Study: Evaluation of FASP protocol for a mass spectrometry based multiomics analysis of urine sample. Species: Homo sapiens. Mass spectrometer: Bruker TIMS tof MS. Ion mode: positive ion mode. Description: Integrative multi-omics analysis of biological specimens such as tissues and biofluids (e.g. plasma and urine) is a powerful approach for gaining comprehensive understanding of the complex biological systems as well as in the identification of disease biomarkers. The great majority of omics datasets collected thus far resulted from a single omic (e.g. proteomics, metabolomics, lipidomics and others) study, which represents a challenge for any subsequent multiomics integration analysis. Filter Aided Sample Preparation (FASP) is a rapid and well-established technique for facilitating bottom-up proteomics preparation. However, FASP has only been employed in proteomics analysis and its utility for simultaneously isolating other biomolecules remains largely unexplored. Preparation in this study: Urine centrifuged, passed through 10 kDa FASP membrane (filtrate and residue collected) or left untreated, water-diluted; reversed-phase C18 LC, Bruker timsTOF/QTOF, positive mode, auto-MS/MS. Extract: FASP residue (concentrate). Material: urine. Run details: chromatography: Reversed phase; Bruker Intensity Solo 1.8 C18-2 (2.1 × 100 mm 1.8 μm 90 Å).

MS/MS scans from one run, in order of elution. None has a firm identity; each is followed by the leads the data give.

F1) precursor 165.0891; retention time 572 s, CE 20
# Very strong (>50%)
43.017 [C2H3O+], 41.042
# Strong (20-50%)
67.054 [C5H7+], 107.047, 65.039 [C5H5+]
# Medium (5-20%)
40.977, 99.907
Identity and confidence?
Tentative composition C10H13O2+.

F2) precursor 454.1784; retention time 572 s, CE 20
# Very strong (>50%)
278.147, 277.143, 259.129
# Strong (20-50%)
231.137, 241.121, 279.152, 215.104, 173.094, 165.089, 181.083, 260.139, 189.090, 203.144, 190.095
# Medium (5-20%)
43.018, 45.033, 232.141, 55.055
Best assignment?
Fragments with one fitting formula: 45.033 C2H5O+. No confident formula. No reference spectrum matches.

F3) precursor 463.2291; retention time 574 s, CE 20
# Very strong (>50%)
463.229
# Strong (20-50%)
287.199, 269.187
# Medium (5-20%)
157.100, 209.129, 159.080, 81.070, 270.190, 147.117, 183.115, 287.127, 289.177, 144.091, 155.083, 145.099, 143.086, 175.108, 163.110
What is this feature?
Tentative composition C25H35O8+. A better scan would help confirm this.

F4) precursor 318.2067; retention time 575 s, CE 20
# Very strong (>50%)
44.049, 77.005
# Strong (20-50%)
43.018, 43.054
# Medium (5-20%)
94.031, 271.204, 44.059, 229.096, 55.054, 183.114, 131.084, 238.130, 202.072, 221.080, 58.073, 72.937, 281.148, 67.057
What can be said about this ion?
Fragments with one fitting formula: 55.054 C4H7+, 44.049 C2H6N+, 43.054 C3H7+, 43.018 C2H3O+. Formula candidates: C16H32NO3S+ 0.37. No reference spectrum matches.

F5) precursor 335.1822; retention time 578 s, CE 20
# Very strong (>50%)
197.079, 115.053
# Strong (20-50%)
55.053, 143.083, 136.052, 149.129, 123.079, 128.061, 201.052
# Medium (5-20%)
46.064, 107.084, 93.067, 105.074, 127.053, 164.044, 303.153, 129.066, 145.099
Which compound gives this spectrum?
Tentative composition C19H27O5+.

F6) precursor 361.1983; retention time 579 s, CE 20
# Very strong (>50%)
361.199 [C21H29O5+ (precursor)], 163.111 [C11H15O+]
# Strong (20-50%)
85.028 [C4H5O2+], 60.081
# Medium (5-20%)
159.079 [C11H11O+], 121.064 [C8H9O+], 55.054 [C4H7+], 249.163 [C19H21+], 43.053 [C3H7+], 115.075 [C6H11O2+], 239.141 [C17H19O+], 41.038 [C3H5+], 267.172 [C19H23O+], 175.106, 117.068 [C9H9+], 69.069 [C5H9+], 131.084 [C10H11+], 181.011
Annotation?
The ion is C21H29O5+. A better scan would help confirm this.

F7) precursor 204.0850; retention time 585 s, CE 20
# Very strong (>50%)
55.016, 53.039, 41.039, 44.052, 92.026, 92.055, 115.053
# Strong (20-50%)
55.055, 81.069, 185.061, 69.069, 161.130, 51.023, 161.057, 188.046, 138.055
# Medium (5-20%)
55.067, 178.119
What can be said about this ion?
Fragments with one fitting formula: 69.069 C5H9+, 53.039 C4H5+, 51.023 C4H3+. No confident formula. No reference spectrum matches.

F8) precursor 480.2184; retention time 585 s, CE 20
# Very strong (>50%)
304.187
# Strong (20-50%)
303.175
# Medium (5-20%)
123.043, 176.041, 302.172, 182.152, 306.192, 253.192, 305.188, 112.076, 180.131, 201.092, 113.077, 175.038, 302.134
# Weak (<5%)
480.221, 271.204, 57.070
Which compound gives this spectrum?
Tentative composition C24H34NO9+. A better scan would help confirm this.

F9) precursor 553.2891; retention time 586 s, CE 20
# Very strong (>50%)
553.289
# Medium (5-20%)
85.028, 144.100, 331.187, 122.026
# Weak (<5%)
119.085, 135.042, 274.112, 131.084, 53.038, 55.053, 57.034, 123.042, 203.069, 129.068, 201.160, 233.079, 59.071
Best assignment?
Fragments with one fitting formula: 119.085 C9H11+, 85.028 C4H5O2+, 53.038 C4H5+. No confident formula. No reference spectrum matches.

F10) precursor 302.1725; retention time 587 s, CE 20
# Very strong (>50%)
302.172 [C18H24NO3+ (precursor)]
# Strong (20-50%)
164.106 [C10H14NO+], 55.054 [C4H7+], 41.038 [C3H5+], 161.132 [C12H17+]
# Medium (5-20%)
179.130 [C11H17NO+•], 105.067, 107.083, 283.114, 175.076, 158.072 [C11H10O+•], 123.044 [C7H7O2+], 67.054 [C5H7+], 108.067, 178.119, 69.070 [C5H9+], 165.109, 214.140
Annotation?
Tentative composition C18H24NO3+.

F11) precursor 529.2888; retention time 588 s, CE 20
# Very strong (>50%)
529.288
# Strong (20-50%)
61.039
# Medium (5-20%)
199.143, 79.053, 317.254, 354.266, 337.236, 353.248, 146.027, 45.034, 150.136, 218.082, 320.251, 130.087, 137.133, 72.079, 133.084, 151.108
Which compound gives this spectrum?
Fragments with one fitting formula: 79.053 C6H7+, 45.034 C2H5O+. No confident formula. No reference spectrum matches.

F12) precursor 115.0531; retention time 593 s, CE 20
# Very strong (>50%)
115.054 [C9H7+ (precursor)]
# Strong (20-50%)
89.037 [C7H5+], 63.023 [C5H3+], 65.038 [C5H5+], 43.056
# Medium (5-20%)
66.041, 55.053, 55.041, 65.048
What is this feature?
The ion is C9H7+. A better scan would help confirm this.

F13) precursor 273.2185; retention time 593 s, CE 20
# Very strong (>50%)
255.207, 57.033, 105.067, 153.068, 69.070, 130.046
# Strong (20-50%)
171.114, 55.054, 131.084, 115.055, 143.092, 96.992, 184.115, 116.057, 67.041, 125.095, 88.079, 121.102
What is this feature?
Tentative composition C19H29O+. Much of the strong signal is not assigned to this ion. The spectrum may be mixed.

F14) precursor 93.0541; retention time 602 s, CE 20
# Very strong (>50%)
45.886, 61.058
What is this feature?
Tentative composition C3H9O3+. A better scan would help confirm this. Much of the strong signal is not assigned to this ion.

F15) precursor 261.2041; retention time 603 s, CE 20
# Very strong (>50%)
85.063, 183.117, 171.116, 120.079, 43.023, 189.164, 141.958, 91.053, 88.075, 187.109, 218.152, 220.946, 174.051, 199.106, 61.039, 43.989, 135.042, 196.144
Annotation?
No confident formula. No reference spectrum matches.

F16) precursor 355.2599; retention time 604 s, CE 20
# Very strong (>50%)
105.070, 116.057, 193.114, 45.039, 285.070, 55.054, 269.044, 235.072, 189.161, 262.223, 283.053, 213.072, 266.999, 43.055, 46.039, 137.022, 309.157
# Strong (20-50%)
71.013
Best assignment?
Tentative composition C24H35O2+. Much of the strong signal is not assigned to this ion.

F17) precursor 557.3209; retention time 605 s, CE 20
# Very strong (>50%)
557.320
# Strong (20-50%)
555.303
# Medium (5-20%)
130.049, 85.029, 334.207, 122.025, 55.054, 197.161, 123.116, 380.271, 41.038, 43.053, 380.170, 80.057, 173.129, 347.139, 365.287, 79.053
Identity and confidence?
Fragments with one fitting formula: 130.049 C5H8NO3+, 123.116 C9H15+, 55.054 C4H7+, 41.038 C3H5+. No confident formula. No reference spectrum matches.

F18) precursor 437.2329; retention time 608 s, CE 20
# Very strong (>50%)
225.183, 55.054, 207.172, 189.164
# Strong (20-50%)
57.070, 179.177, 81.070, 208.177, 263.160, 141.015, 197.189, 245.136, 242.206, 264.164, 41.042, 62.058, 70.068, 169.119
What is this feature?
Fragments with one fitting formula: 57.070 C4H9+, 55.054 C4H7+. No confident formula. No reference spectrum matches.

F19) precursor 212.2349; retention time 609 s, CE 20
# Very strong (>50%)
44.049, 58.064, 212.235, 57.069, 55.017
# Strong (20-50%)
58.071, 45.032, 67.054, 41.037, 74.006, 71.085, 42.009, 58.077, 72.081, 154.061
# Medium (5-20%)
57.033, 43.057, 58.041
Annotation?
The ion is C14H30N+. A better scan would help confirm this.

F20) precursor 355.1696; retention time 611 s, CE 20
# Very strong (>50%)
55.054 [C4H7+], 199.019 [C6H8NaO6+], 217.030 [C6H10NaO7+], 355.170 [C16H28NaO7+ (precursor)]
# Strong (20-50%)
69.069 [C5H9+], 57.069 [C4H9+], 83.084 [C6H11+], 162.999
# Medium (5-20%)
181.009 [C6H6NaO5+], 41.039 [C3H5+], 45.034 [C2H5O+], 157.008, 97.990, 69.081, 82.037, 277.214, 44.051, 89.062
Identity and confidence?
Tentative composition C16H28NaO7+.
Candidates for C16H28O7 [M+Na]+, with the chance of each: CC1CCC(C(C)C)C(OC2OC(C(=O)O)C(O)C(O)C2O)C1 0.29; CC1CCC(C(C)C)C(OC(=O)C(=O)C(O)C(O)C(O)CO)C1 0.04; something else 0.67

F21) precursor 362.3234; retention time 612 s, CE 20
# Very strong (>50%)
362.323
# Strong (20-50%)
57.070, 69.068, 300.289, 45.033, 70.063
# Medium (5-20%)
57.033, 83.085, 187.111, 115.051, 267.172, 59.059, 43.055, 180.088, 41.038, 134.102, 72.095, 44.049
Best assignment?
Tentative composition C20H44NO4+.

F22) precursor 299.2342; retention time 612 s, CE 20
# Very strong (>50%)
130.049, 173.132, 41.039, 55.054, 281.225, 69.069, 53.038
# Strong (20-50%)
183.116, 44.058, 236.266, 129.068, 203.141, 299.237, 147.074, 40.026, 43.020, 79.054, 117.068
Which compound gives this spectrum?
Tentative composition C21H31O+. The spectrum may be mixed.

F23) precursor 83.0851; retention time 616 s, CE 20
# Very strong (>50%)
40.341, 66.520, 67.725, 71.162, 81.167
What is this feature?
Tentative composition C6H11+. May be an in-source fragment. Much of the strong signal is not assigned to this ion.

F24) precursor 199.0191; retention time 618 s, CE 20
# Very strong (>50%)
67.050, 66.034, 41.038 [C3H5+]
# Strong (20-50%)
55.053
Which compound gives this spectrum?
Tentative composition C6H8NaO6+. Another ion of the same compound would help confirm this.

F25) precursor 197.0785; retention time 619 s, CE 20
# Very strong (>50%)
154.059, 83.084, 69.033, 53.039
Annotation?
The ion is C10H13O4+. A better scan would help confirm this.
